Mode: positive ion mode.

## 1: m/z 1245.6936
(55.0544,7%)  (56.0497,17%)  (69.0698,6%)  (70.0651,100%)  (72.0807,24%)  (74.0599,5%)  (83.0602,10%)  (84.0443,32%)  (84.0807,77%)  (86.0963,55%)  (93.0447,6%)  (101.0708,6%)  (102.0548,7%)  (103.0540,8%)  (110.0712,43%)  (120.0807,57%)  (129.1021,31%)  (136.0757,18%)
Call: By mass alone: 136.0757 C8H10NO+, 129.1021 C6H13N2O+, 120.0807 C8H10N+, 110.0712 C5H8N3+, 103.0540 C8H7+, 102.0548 C4H8NO2+, 101.0708 C4H9N2O+, 93.0447 C5H5N2+, 86.0963 C5H12N+, 84.0807 C5H10N+, 84.0443 C4H6NO+, 83.0602 C4H7N2+, 74.0599 C3H8NO+, 72.0807 C4H10N+, 70.0651 C4H8N+, 69.0698 C5H9+, 56.0497 C3H6N+, 55.0544 C4H7+. Often a marker: 136.0757 (tyrosine immonium), 120.0807 (phenylalanine immonium), 110.0712 (histidine immonium); isomers are possible. Formula: undetermined. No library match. Retention 4.8 min.

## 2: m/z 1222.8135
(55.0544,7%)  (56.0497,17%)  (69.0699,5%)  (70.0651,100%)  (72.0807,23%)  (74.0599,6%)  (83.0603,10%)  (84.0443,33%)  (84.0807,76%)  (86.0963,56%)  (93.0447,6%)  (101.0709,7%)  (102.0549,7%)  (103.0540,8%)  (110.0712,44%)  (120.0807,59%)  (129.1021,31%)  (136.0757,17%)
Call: By mass alone: 136.0757 C8H10NO+, 129.1021 C6H13N2O+, 120.0807 C8H10N+, 110.0712 C5H8N3+, 103.0540 C8H7+, 102.0549 C4H8NO2+, 101.0709 C4H9N2O+, 93.0447 C5H5N2+, 86.0963 C5H12N+, 84.0807 C5H10N+, 84.0443 C4H6NO+, 83.0603 C4H7N2+, 74.0599 C3H8NO+, 72.0807 C4H10N+, 70.0651 C4H8N+, 69.0699 C5H9+, 56.0497 C3H6N+, 55.0544 C4H7+. Often a marker: 136.0757 (tyrosine immonium), 120.0807 (phenylalanine immonium), 110.0712 (histidine immonium); isomers are possible. Formula: undetermined. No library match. Retention 4.8 min.

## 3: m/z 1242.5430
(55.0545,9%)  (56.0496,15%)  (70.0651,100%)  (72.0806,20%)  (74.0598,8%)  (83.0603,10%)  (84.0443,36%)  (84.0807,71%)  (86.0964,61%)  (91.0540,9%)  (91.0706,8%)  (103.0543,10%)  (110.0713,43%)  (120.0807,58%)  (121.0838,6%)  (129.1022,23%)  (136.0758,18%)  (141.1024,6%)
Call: By mass alone: 141.1024 C7H13N2O+, 136.0758 C8H10NO+, 129.1022 C6H13N2O+, 120.0807 C8H10N+, 110.0713 C5H8N3+, 103.0543 C8H7+, 91.0540 C7H7+, 86.0964 C5H12N+, 84.0807 C5H10N+, 84.0443 C4H6NO+, 83.0603 C4H7N2+, 74.0598 C3H8NO+, 72.0806 C4H10N+, 70.0651 C4H8N+, 56.0496 C3H6N+, 55.0545 C4H7+. Often a marker: 136.0758 (tyrosine immonium), 120.0807 (phenylalanine immonium), 110.0713 (histidine immonium); isomers are possible. Formula: undetermined. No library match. Retention 4.8 min.

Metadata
Species: Mus musculus
MS platform: Q Exactive
Extract: 70% methanol
Material: blood serum
Title: BAAT knockout mouse metabolome
Keywords: Mouse, bile acid, BAAT
